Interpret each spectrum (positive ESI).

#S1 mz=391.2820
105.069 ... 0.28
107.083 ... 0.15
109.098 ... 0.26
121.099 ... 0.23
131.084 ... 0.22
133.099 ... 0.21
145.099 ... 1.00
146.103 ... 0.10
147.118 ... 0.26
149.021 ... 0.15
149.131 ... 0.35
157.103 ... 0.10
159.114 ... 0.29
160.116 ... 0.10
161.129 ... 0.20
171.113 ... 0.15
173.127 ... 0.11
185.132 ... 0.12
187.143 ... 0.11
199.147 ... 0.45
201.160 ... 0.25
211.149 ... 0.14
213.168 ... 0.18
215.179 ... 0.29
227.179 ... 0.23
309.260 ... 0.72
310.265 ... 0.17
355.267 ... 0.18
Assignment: Ion formula C24H39O4+; adduct and structure open. This scan alone may not settle the call. RT = 5.9 min

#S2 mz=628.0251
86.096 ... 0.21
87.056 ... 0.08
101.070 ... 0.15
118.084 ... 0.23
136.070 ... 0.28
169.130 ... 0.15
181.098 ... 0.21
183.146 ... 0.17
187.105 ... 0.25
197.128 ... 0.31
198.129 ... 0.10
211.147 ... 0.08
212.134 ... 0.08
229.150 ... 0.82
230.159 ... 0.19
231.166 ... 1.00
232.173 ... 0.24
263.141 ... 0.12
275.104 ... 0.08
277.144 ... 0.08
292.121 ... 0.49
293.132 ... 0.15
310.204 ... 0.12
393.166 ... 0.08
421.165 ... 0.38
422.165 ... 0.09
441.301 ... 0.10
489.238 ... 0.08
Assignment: By mass alone: 118.084 C5H12NO2+, 101.070 C4H9N2O+, 86.096 C5H12N+. Often a marker: 86.096 (leucine or isoleucine immonium); isomers are possible. RT = 4.6 min

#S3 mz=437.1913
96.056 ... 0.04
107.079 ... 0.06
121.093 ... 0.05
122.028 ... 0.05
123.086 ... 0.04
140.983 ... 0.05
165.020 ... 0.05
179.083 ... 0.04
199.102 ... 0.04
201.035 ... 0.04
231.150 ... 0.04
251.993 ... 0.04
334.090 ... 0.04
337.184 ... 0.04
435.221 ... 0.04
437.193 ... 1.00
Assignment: Best ion formula, uncertain: C24H30NaO6+. This scan alone may not settle the call. RT = 6.1 min

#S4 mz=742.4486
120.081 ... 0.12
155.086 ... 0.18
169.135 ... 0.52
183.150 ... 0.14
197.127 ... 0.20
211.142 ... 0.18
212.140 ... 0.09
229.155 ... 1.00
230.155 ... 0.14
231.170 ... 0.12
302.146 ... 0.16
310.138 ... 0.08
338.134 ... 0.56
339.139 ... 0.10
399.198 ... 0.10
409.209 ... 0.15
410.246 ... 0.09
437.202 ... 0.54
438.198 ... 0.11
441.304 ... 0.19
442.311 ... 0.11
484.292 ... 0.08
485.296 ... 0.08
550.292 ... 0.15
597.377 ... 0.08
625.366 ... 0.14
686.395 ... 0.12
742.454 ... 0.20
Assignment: Best ion formula, uncertain: C38H60N7O8+. RT = 4.5 min.
Peak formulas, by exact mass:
120.081 C8H10N+
197.127 C10H17N2O2+
211.142 C11H19N2O2+
212.140 C15H18N+
229.155 C11H21N2O3+
231.170 C11H23N2O3+
409.209 C24H29N2O4+
441.304 C22H41N4O5+

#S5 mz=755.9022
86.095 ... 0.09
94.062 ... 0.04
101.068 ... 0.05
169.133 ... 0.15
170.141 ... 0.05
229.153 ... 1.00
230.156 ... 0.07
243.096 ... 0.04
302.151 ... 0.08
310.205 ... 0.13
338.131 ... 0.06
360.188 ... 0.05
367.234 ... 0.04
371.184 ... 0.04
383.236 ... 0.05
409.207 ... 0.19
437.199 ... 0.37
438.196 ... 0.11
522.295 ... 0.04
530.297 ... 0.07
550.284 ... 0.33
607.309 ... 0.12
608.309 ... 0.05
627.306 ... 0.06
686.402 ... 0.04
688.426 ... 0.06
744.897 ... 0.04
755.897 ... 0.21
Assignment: By mass alone: 169.133 C9H17N2O+, 86.095 C5H12N+. RT = 4.5 min

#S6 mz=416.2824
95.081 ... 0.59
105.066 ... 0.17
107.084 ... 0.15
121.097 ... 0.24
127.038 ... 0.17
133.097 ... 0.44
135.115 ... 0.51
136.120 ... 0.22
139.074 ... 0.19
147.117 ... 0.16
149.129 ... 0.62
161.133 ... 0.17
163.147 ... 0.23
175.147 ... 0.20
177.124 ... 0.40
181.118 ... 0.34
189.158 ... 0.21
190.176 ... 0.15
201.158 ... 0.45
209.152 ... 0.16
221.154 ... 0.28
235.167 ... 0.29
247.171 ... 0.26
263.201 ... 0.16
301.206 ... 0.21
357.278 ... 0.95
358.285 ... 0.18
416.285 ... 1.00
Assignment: [M+Na]+ of C24H40O4; probably Deoxycholic acid, CC(CCC(=O)O)C1CCC2C3CCC4CC(O)CCC4(C)C3CC(O)C12C or a near isomer. What was isolated is the M+1 isotope of that ion. RT = 6.3 min

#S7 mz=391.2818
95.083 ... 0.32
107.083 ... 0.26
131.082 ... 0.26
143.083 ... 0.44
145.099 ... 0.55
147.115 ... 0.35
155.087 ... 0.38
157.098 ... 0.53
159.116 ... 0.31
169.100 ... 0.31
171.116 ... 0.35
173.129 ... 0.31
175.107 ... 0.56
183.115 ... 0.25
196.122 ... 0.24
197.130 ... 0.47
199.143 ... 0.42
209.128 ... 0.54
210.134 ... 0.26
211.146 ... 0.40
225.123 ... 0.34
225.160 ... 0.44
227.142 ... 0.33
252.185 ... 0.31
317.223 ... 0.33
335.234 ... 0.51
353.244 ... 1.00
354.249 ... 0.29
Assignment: Ion formula C24H39O4+; adduct and structure open. Some main peaks are unassigned, so the spectrum may be mixed. RT = 5.1 min

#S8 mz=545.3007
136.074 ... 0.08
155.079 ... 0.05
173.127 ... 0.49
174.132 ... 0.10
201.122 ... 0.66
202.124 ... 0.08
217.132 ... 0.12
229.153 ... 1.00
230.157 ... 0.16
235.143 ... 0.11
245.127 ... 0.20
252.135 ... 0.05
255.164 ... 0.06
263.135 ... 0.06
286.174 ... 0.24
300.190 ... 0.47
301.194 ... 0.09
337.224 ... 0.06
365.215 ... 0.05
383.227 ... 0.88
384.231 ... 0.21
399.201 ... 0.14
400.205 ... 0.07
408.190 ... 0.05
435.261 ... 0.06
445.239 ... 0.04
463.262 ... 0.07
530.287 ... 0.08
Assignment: Ranked ion formulas (unconfirmed): C30H45N2O5S+ (97% of fragment height). RT = 4.5 min

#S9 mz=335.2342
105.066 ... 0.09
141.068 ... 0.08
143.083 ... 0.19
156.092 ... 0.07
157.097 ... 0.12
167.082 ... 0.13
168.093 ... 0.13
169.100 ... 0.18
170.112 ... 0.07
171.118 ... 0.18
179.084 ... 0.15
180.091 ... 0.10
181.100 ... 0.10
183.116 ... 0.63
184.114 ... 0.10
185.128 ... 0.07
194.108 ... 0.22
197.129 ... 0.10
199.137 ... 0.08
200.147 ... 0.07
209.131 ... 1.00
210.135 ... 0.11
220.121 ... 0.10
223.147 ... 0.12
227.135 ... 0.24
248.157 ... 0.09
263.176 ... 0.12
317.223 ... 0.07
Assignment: Best ion formula, uncertain: C24H31O+. Possibly formed in the source. RT = 5.1 min.
Peak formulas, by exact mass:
141.068 C11H9+ (C13H22O lost)
168.093 C13H12+•
169.100 C13H13+ (C11H18O lost)
179.084 C14H11+ (C10H20O lost)
180.091 C14H12+•
181.100 C14H13+ (C10H18O lost)
183.116 C14H15+ (C10H16O lost)
194.108 C15H14+•
209.131 C16H17+ (C8H14O lost)
223.147 C17H19+ (C7H12O lost)
263.176 C20H23+ (C4H8O lost)
317.223 C24H29+ (H2O lost)

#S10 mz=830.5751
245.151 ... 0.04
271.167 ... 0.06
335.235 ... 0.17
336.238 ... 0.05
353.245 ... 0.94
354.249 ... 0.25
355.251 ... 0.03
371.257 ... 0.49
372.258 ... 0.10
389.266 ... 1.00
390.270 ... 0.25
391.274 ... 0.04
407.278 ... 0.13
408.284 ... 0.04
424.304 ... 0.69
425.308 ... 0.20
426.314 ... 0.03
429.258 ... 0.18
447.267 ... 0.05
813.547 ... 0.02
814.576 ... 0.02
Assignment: [2M+NH4]+ of C24H38O5; best candidate, uncertain: 3-alpha-7-beta-12-keto, CC(CCC(=O)O)C1CCC2C3C(O)CC4CC(O)CCC4(C)C3CC(=O)C12C. This ion alone may not settle the call. RT = 5.1 min.
Peak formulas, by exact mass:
271.167 C18H23O2+
335.235 C24H31O+
353.245 C24H33O2+
371.257 C24H35O3+
389.266 C24H37O4+
407.278 C24H39O5+
424.304 C24H42NO5+
429.258 C26H37O5+

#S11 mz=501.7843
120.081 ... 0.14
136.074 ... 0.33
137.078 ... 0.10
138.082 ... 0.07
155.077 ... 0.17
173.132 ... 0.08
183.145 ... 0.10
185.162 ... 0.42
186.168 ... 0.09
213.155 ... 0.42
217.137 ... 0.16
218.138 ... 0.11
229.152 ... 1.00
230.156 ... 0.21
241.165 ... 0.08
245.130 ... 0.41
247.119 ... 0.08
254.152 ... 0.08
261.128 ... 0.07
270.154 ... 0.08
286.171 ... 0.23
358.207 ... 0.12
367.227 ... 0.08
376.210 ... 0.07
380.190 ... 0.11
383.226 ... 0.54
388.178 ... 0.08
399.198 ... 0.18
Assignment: By mass alone: 173.132 C13H17+, 120.081 C8H10N+. RT = 4.5 min

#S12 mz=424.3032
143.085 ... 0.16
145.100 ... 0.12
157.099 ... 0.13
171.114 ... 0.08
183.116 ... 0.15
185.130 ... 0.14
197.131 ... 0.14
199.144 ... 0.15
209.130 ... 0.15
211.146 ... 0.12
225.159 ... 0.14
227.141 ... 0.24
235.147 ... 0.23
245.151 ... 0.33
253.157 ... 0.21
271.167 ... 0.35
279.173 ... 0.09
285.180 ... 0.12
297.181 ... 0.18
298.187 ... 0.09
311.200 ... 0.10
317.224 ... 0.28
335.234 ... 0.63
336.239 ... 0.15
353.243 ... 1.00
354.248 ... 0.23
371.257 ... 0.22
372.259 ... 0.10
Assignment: [M+NH4]+ of C24H38O5; best candidate, uncertain: 7-Ketodeoxycholic acid, CC(CCC(=O)O)C1CCC2C3C(=O)CC4CC(O)CCC4(C)C3CC(O)C12C. RT = 5.1 min.
Possible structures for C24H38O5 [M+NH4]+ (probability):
7-Ketodeoxycholic acid, CC(CCC(=O)O)C1CCC2C3C(=O)CC4CC(O)CCC4(C)C3CC(O)C12C: 0.65
not listed: 0.35
Peak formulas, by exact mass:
143.085 C11H11+
145.100 C11H13+
157.099 C12H13+
183.116 C14H15+
185.130 C14H17+
197.131 C15H17+
209.130 C16H17+
211.146 C16H19+
227.141 C16H19O+ (C8H23NO4 lost)
311.200 C21H27O2+ (C3H15NO3 lost)
335.234 C24H31O+ (H11NO4 lost)
353.243 C24H33O2+ (H9NO3 lost)
371.257 C24H35O3+ (2 H2O + NH3 lost)

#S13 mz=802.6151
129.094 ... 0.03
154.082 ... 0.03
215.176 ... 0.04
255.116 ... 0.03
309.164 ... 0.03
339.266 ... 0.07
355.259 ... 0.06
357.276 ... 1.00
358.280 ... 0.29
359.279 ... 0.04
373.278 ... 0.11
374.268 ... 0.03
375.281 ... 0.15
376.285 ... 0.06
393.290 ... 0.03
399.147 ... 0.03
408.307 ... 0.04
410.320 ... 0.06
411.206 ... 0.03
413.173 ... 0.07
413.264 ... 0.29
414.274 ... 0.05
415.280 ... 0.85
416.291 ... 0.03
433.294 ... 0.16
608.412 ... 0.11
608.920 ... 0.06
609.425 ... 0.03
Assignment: Best ion formula, uncertain: C48H84NO8+. This ion alone may not settle the call. RT = 6.3 min.
Peak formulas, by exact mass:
339.266 C24H35O+
355.259 C24H35O2+
357.276 C24H37O2+
408.307 C24H42NO4+
410.320 C24H44NO4+
413.264 C26H37O4+
414.274 C29H36NO+
415.280 C26H39O4+
608.412 C34H58NO8+ (C14H26 lost)

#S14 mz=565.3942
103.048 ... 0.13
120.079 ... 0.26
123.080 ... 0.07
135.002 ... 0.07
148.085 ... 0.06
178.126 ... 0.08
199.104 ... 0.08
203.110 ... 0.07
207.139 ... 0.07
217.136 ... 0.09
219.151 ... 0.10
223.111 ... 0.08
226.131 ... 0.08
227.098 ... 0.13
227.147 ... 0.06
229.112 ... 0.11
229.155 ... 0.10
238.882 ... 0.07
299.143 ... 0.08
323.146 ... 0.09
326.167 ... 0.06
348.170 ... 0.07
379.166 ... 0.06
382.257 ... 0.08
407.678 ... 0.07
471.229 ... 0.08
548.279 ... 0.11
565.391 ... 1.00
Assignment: By mass alone: 123.080 C8H11O+, 103.048 C3H7N2O2+. RT = 4.6 min

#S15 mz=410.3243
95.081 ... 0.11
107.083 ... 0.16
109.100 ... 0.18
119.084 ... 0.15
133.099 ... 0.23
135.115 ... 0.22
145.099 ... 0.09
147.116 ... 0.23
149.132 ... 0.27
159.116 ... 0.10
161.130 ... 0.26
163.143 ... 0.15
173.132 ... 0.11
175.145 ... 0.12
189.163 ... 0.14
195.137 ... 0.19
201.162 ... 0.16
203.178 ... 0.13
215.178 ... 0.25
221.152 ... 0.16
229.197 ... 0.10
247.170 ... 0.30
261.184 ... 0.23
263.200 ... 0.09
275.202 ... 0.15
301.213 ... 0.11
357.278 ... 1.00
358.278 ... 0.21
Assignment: [M+NH4]+ of C24H40O4; probably Deoxycholic acid, CC(CCC(=O)O)C1CCC2C3CCC4CC(O)CCC4(C)C3CC(O)C12C or a near isomer. RT = 6.2 min.
Possible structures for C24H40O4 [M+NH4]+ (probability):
Deoxycholic acid, CC(CCC(=O)O)C1CCC2C3CCC4CC(O)CCC4(C)C3CC(O)C12C: 0.28
Hyodeoxycholic acid, CC(CCC(=O)O)C1CCC2C3CC(O)C4CC(O)CCC4(C)C3CCC12C: 0.12
ChenoDeoxyCholic acid, CC(CCC(=O)O)C1CCC2C3C(O)CC4CC(O)CCC4(C)C3CCC12C: 0.08
3beta,4beta-Dihydroxy-5beta-cholan-24-oic acid, CC(CCC(=O)O)C1CCC2C3CCC4C(O)C(O)CCC4(C)C3CCC12C: 0.07
CC(CCC(=O)O)C1CCC2C3CCC4CCC(O)C(O)C4(C)C3CCC12C: 0.05
not listed: 0.40
Peak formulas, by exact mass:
109.100 C8H13+
119.084 C9H11+
135.115 C10H15+
147.116 C11H15+
149.132 C11H17+
159.116 C12H15+
161.130 C12H17+
173.132 C13H17+
189.163 C14H21+
195.137 C12H19O2+
201.162 C15H21+
203.178 C15H23+
215.178 C16H23+ (C8H21NO4 lost)
221.152 C14H21O2+ (C10H23NO2 lost)
263.200 C17H27O2+ (C7H17NO2 lost)
357.278 C24H37O2+ (2 H2O + NH3 lost)

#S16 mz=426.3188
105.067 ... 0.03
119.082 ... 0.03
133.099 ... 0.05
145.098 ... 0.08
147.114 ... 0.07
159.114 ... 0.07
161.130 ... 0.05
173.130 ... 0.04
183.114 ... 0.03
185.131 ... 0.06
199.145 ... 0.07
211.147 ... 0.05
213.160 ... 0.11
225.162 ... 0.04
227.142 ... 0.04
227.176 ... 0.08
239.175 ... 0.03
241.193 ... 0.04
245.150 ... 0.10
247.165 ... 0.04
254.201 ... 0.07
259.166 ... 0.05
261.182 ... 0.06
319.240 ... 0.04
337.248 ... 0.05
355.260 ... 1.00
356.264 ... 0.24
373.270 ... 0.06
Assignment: [M+NH4]+ of C24H40O5; probably cholic acid, CC(CCC(=O)O)C1CCC2C3C(O)CC4CC(O)CCC4(C)C3CC(O)C12C or a near isomer. This scan alone may not settle the call. RT = 5.4 min.
Possible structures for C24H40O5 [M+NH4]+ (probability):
cholic acid, CC(CCC(=O)O)C1CCC2C3C(O)CC4CC(O)CCC4(C)C3CC(O)C12C: 0.35
Muricholic acid, CC(CCC(=O)O)C1CCC2C3C(O)C(O)C4CC(O)CCC4(C)C3CCC12C: 0.08
avicholic acid, CC(CCC(=O)O)C1C(O)CC2C3C(O)CC4CC(O)CCC4(C)C3CCC21C: 0.04
CC(CCC(=O)O)C1CC2C3C(O)CC4CC(O)CCC4(C)C3CC(O)C2(C)C1: 0.04
1,3,12-Trihydroxycholan-24-oic acid, CC(CCC(=O)O)C1CCC2C3CCC4CC(O)CC(O)C4(C)C3CC(O)C12C: 0.04
not listed: 0.45
Peak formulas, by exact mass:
161.130 C12H17+
185.131 C14H17+
199.145 C15H19+
211.147 C16H19+
225.162 C17H21+
227.142 C16H19O+ (C8H25NO4 lost)
227.176 C17H23+ (C7H21NO5 lost)
337.248 C24H33O+ (H11NO4 lost)
355.260 C24H35O2+ (H9NO3 lost)
373.270 C24H37O3+ (2 H2O + NH3 lost)

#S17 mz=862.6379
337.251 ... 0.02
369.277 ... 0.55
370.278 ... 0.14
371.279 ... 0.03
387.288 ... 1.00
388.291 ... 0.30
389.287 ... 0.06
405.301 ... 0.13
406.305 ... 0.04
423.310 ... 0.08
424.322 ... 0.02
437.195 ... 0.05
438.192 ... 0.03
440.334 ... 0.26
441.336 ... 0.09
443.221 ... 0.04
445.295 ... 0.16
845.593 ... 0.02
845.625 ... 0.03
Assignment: Best ion formula, uncertain: C50H88NO10+. This ion alone may not settle the call. RT = 6.2 min.
Peak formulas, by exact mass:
369.277 C25H37O2+
387.288 C25H39O3+
389.287 C21H41O6+
405.301 C28H39NO+•
440.334 C25H46NO5+

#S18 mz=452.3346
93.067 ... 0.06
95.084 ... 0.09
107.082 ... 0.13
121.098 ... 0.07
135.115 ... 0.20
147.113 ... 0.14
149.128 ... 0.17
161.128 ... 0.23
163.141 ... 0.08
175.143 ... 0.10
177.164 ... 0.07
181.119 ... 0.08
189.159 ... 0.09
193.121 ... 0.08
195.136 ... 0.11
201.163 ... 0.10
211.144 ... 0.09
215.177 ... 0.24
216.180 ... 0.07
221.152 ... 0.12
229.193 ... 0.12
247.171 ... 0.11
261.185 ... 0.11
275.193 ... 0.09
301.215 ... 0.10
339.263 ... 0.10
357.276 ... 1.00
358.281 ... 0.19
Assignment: Likely formula C26H42O5 ([M+NH4]+, ion C26H46NO5+). This scan alone may not settle the call. RT = 6.2 min.
Possible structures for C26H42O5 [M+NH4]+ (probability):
CC(=O)OC1CCC2(C)C(CCC3C2CC(O)C2(C)C(C(C)CCC(=O)O)CCC32)C1: 0.13
CC(=O)OC1CCC2(C)C(C1)CC(O)C1C2CCC2(C)C(C(C)CCC(=O)O)CCC12: 0.09
CC(=O)OC1CC2C(CCC3CC(O)CCC32C)C2CCC(C(C)CCC(=O)O)C12C: 0.08
CC(=O)OC1CC2CC(O)CCC2(C)C2CCC3(C)C(C(C)CCC(=O)O)CCC3C12: 0.03
not listed: 0.67
Peak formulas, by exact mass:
95.084 C7H11+
135.115 C10H15+
177.164 C13H21+
193.121 C12H17O2+
195.136 C12H19O2+
201.163 C15H21+
215.177 C16H23+
221.152 C14H21O2+
229.193 C17H25+
357.276 C24H37O2+ (C2H9NO3 lost)

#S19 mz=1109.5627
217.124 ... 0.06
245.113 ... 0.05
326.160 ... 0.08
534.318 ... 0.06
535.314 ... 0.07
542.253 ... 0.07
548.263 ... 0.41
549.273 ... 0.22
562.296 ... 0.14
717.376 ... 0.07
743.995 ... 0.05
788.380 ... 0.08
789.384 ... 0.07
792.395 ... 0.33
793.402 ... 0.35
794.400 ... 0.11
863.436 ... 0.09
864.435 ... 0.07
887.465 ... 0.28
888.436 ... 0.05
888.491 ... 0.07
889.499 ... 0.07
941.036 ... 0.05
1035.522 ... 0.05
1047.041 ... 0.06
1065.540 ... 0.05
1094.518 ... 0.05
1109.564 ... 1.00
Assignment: Best ion formula, uncertain: C57H77N10O13+. RT = 4.6 min.
Possible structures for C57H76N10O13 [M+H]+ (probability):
CC(NC(=O)C(NC(=O)C(N)Cc1ccccc1)C(C)C)C(=O)N1CCCC1C(=O)NC(Cc1ccccc1)C(=O)N1CCCC1C(=O)NC(CCC(=O)O)C(=O)NC(C(=O)NC(Cc1ccccc1)C(=O)NCC(=O)O)C(C)C: 0.23
not listed: 0.77
Peak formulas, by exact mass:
1035.522 C54H71N10O11+ (C3H6O2 lost)
1065.540 C55H73N10O12+ (C2H4O lost)
1109.564 C57H77N10O13+ (precursor)

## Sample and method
Source: Mus musculus
Instrument: maXis
Preparation in this study: Fecal cultures exposed to bile acid conjugates, extracted, and analysed by LC-MS/MS on a Bruker maXis qTOF.
Run details: treatment: Ile-conjugated bile acid; material: fecal culture; dose: 25 uM; method: LC-MS maXis
Project: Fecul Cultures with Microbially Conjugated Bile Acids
